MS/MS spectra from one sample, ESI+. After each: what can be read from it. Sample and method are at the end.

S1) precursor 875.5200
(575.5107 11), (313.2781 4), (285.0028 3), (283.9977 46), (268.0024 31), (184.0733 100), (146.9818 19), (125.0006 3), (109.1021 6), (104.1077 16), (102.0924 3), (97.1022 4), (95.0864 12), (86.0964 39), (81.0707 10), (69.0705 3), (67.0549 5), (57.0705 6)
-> No confident match or formula. Retention time: 309 s.

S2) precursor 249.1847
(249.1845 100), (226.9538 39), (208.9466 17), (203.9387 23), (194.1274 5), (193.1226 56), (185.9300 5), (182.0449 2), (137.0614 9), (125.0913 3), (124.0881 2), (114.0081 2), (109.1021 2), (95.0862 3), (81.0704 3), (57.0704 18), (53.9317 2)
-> Likely 3',5'-Bis(tert-butyl)-4'-hydroxyacetophenone, CC(=O)c1cc(C(C)(C)C)c(O)c(C(C)(C)C)c1 (C16H24O2, [M+H]+). Retention time: 310 s.

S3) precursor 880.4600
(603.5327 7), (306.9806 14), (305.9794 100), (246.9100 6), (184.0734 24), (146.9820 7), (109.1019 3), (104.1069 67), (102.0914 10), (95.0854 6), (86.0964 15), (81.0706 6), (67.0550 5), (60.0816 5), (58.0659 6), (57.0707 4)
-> No confident match or formula. Retention time: 312 s.

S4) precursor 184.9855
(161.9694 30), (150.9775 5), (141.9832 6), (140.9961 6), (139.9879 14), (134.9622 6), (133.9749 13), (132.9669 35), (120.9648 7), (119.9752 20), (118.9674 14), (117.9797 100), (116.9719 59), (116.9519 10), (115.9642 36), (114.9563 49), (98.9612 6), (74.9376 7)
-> Reads as inorganic or metal-containing ion. Confidence 0.80. Retention time: 320 s.

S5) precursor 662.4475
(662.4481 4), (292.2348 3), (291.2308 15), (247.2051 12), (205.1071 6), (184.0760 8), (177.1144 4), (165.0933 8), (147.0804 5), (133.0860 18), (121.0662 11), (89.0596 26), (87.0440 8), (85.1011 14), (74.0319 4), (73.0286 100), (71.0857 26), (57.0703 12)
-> Ion C34H64NO11+, likely [M+NH4]+ of C34H60O11; structure open. Confidence 0.79. Retention time: 327 s.
Chance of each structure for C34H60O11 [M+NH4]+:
  CCCCCCCCCc1ccc(OCCOCCOCCOCCOCCOCCOCCOCCOCCOC=O)cc1 (in silico): 0.18
  CCCCCCCCCc1ccc(OCCOCCOCCOCCOCCOCCOCCOCCOCCC(=O)O)cc1: 0.04
  other: 0.78
Peak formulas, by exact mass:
  57.0703: C4H9+
  71.0857: C5H11+
  73.0286: C3H5O2+
  85.1011: C6H13+
  87.0440: C4H7O2+
  89.0596: C4H9O2+
  133.0860: C6H13O3+
  147.0804: C10H11O+
  184.0760: C12H10NO+
  205.1071: C9H17O5+
  247.2051: C17H27O+
  291.2308: C19H31O2+
  662.4481: C34H64NO11+ precursor

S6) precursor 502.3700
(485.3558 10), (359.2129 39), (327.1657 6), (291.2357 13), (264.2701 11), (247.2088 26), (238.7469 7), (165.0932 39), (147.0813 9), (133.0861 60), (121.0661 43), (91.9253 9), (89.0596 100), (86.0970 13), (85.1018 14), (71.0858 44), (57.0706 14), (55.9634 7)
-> [M+NH4]+ of C27H48O7; a weak lead is CCCCCCCCCc1ccc(OCCOCCOCCOCCOCCOCCO)cc1 or something close to it. This scan alone may not settle the call. Confidence 0.51. Retention time: 307 s.
Chance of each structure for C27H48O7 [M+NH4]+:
  CCCCCCC(C)(C)c1ccc(OCCOCCOCCOCCOCCOCCO)cc1: 0.25
  CCCCCCCCCc1ccc(OCCOCCOCCOCCOCCOCCO)cc1: 0.18
  other: 0.57
Peak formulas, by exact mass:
  57.0706: C4H9+
  71.0858: C5H11+
  85.1018: C6H13+
  147.0813: C10H11O+
  264.2701: C18H34N+

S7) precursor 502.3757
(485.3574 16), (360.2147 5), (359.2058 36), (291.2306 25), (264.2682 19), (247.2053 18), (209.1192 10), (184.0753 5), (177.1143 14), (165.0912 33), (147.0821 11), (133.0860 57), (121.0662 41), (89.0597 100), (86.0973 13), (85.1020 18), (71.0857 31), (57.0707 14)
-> [M+NH4]+ of C27H48O7; a weak lead is CCCCCCCCCc1ccc(OCCOCCOCCOCCOCCOCCO)cc1 or something close to it. Class: Benzene and substituted derivatives. Confidence 0.51. Retention time: 319 s.
Chance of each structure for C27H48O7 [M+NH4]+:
  CCCCCCC(C)(C)c1ccc(OCCOCCOCCOCCOCCOCCO)cc1: 0.21
  CCCCCCCCCc1ccc(OCCOCCOCCOCCOCCOCCO)cc1: 0.14
  other: 0.65
Peak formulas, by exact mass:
  57.0707: C4H9+
  71.0857: C5H11+
  85.1020: C6H13+
  165.0912: C10H13O2+
  184.0753: C12H10NO+
  247.2053: C17H27O+
  264.2682: C18H34N+
  359.2058: C18H31O7+

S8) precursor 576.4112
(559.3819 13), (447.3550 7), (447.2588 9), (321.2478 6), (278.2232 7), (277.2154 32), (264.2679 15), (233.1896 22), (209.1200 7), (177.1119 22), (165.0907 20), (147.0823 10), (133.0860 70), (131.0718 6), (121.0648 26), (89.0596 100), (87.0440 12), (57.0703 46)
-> [M+NH4]+ of C30H54O9; best candidate, uncertain: Anapoe-X-114, CC(C)(C)CC(C)(C)c1ccc(OCCOCCOCCOCCOCCOCCOCCOCCO)cc1. Confidence 0.53. Retention time: 313 s.
Chance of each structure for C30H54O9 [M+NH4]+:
  Anapoe-X-114, CC(C)(C)CC(C)(C)c1ccc(OCCOCCOCCOCCOCCOCCOCCOCCO)cc1: 0.53
  CCCCCCCCc1ccc(OCCOCCOCCOCCOCCOCCOCCOCCO)cc1: 0.11
  other: 0.36
Peak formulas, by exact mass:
  57.0703: C4H9+
  87.0440: C4H7O2+
  89.0596: C4H9O2+
  121.0648: C8H9O+
  133.0860: C6H13O3+
  165.0907: C10H13O2+
  177.1119: C8H17O4+
  233.1896: C16H25O+
  264.2679: C18H34N+
  277.2154: C18H29O2+
  447.2588: C22H39O9+
  559.3819: C30H55O9+

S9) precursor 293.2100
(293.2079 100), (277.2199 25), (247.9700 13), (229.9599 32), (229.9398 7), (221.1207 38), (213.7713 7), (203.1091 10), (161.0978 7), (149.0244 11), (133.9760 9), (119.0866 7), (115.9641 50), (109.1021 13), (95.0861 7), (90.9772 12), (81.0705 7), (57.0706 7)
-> Unknown. Retention time: 310 s.

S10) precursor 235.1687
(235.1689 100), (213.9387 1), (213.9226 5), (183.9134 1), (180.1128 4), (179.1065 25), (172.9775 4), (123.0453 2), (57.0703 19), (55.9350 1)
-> Ion C15H23O2+, likely [M+H]+ of C15H22O2; structure open. This scan alone may not settle the call. Confidence 0.80. Retention time: 308 s.
Chance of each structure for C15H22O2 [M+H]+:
  3,5-Ditert-butyl-4-hydroxybenzaldehyde, CC(C)(C)c1cc(C=O)cc(C(C)(C)C)c1O: 0.20
  Petasol, C=C(C)C1CC2(C)C(=CC1=O)CCC(O)C2C: 0.15
  3,5-Di-tert-butylsalicylaldehyde, CC(C)(C)c1cc(C=O)c(O)c(C(C)(C)C)c1: 0.06
  other: 0.59
Peak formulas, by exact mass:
  57.0703: C4H9+
  179.1065: C11H15O2+
  235.1689: C15H23O2+ precursor

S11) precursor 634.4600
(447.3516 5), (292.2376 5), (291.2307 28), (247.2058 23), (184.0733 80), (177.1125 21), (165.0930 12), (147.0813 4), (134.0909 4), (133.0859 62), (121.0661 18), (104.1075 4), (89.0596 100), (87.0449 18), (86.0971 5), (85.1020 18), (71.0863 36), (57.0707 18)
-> No annotation. Retention time: 317 s.

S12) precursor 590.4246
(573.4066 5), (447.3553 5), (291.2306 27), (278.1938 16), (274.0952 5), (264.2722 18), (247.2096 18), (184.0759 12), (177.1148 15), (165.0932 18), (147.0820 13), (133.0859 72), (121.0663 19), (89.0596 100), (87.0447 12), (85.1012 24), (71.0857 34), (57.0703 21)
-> [M+NH4]+ of C31H56O9; a weak lead is CCCCCCCCCc1ccc(OCCOCCOCCOCCOCCOCCOCCOCCO)cc1 or something close to it. Class: Phenol ethers. Confidence 0.53. Retention time: 315 s.
Chance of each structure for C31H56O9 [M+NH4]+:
  CCCCCCCCCc1ccc(OCCOCCOCCOCCOCCOCCOCCOCCO)cc1: 0.42
  CCCCCCC(C)(C)c1ccc(OCCOCCOCCOCCOCCOCCOCCOCCO)cc1: 0.07
  CCC(C)CCC(CC)c1ccc(OCCOCCOCCOCCOCCOCCOCCOCCO)cc1: 0.03
  other: 0.48
Peak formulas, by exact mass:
  57.0703: C4H9+
  71.0857: C5H11+
  85.1012: C6H13+
  87.0447: C4H7O2+
  184.0759: C12H10NO+
  291.2306: C19H31O2+

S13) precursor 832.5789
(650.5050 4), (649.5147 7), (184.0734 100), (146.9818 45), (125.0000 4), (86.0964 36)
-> Best ion formula, uncertain: C46H84NNaO8P+. Class: Glycerophospholipids. Confidence 0.81. Retention time: 324 s.
Peak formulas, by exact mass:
  86.0964: C5H12N+
  146.9818: C2H5NaO4P+

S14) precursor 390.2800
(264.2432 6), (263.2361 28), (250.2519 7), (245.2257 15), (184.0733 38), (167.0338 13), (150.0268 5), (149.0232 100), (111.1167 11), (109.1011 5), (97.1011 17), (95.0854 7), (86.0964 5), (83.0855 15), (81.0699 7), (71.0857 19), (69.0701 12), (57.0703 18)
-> Not annotated. Retention time: 316 s.

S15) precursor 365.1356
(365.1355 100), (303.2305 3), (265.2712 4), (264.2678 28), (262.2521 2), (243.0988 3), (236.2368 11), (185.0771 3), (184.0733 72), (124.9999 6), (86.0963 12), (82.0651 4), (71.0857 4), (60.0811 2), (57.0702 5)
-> Not annotated. Retention time: 313 s.

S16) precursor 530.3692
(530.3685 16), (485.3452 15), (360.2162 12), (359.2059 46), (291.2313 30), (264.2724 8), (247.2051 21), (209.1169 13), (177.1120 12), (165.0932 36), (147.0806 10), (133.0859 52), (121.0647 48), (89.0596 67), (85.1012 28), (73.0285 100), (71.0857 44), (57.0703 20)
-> [M+NH4]+ of C28H48O8; a weak lead is CCCCCCCCc1ccc(OCCOCCOCCOCCOCCOCCOCC=O)cc1 or something close to it. Confidence 0.51. Retention time: 329 s.
Peak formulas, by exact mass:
  57.0703: C4H9+
  71.0857: C5H11+
  73.0285: C3H5O2+
  85.1012: C6H13+
  121.0647: C8H9O+
  147.0806: C10H11O+
  209.1169: C12H17O3+
  247.2051: C17H27O+
  291.2313: C19H31O2+
  359.2059: C18H31O7+
  485.3452: C27H49O7+
  530.3685: C28H52NO8+ precursor

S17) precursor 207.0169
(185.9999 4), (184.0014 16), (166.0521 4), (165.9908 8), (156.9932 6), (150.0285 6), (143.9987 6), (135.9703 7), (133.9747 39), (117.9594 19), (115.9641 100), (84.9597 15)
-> Reads as inorganic or metal-containing ion. Confidence 0.80. Retention time: 323 s.

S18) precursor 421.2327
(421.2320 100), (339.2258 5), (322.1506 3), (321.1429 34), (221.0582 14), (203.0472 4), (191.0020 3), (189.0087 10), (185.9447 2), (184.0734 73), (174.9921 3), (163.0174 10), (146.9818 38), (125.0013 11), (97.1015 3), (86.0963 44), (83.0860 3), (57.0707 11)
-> Unassigned. Retention time: 315 s.

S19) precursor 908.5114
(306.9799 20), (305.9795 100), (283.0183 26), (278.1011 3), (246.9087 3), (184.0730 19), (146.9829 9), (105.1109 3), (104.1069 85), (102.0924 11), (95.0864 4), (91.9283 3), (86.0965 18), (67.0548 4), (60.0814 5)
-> Unassigned. Retention time: 312 s.

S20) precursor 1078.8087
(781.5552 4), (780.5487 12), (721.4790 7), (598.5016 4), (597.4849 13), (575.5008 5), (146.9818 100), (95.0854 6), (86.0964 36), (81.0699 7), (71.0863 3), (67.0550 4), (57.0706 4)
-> Unknown. Retention time: 323 s.

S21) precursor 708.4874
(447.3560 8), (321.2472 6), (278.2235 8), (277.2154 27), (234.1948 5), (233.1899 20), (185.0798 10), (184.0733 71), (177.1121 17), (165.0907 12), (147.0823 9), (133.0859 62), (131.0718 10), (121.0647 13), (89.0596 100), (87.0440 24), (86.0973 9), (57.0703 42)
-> Unassigned. Retention time: 312 s.

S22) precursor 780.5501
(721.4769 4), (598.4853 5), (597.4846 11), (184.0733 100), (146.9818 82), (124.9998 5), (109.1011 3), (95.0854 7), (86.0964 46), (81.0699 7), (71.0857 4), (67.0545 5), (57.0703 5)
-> Tentatively the lipid PC 36:5 (C44H78NO8P, [M+H]+). Confidence 0.68. Retention time: 325 s.
Peak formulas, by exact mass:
  57.0703: C4H9+
  67.0545: C5H7+
  71.0857: C5H11+
  81.0699: C6H9+
  86.0964: C5H12N+
  95.0854: C7H11+
  124.9998: C2H6O4P+
  184.0733: C5H15NO4P+
  721.4769: C41H70O8P+

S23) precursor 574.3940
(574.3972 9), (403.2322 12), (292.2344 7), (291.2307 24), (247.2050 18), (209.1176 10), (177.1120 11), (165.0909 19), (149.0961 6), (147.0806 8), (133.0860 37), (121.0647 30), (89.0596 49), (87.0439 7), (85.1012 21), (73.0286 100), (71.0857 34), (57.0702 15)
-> [M+NH4]+ of C30H52O9; a weak lead is CCCCCCCCCc1ccc(OCCOCCOCCOCCOCCOCCOCCC(=O)O)cc1 or something close to it. Confidence 0.52. Retention time: 329 s.
Chance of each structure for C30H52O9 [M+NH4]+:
  CCCCCCCCCc1ccc(OCCOCCOCCOCCOCCOCCOCCC(=O)O)cc1: 0.21
  CCCCCCCCCc1ccc(OCCOCCOCCOCCOCCOCCOCCOC=O)cc1 (in silico): 0.05
  other: 0.74
Peak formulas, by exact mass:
  57.0702: C4H9+
  71.0857: C5H11+
  73.0286: C3H5O2+
  85.1012: C6H13+
  87.0439: C4H7O2+
  89.0596: C4H9O2+
  121.0647: C8H9O+
  133.0860: C6H13O3+
  147.0806: C10H11O+
  149.0961: C10H13O+
  165.0909: C10H13O2+
  177.1120: C8H17O4+
  209.1176: C12H17O3+
  247.2050: C17H27O+
  291.2307: C19H31O2+
  403.2322: C20H35O8+
  574.3972: C30H56NO9+ precursor

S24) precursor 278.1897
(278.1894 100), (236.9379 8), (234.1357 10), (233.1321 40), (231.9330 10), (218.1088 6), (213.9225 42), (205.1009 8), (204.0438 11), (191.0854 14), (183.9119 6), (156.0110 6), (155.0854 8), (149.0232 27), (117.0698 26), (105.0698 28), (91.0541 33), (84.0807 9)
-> The ion is C20H24N+. Class: Dibenzocycloheptenes. Confidence 1.00. Retention time: 305 s.
Peak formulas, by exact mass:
  84.0807: C5H10N+
  91.0541: C7H7+
  105.0698: C8H9+
  117.0698: C9H9+
  155.0854: C12H11+
  191.0854: C15H11+
  205.1009: C16H13+
  218.1088: C17H14+•
  233.1321: C18H17+
  278.1894: C20H24N+ precursor

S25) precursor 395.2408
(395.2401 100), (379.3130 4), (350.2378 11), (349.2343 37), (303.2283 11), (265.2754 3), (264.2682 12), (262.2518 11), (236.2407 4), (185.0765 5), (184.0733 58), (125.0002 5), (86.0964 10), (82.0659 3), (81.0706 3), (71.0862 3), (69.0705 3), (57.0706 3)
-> Neutral losses: CH2O2 to 349.2343. Retention time: 315 s.

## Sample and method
Instrument: Q Exactive
Study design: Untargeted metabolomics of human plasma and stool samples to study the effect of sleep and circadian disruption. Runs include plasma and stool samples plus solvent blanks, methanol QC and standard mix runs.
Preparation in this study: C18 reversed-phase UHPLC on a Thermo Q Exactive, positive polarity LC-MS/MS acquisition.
This injection: method: C18 RP-UHPLC, positive mode, Q Exactive; run type: standard
Project: ONR HumanStudy
Repository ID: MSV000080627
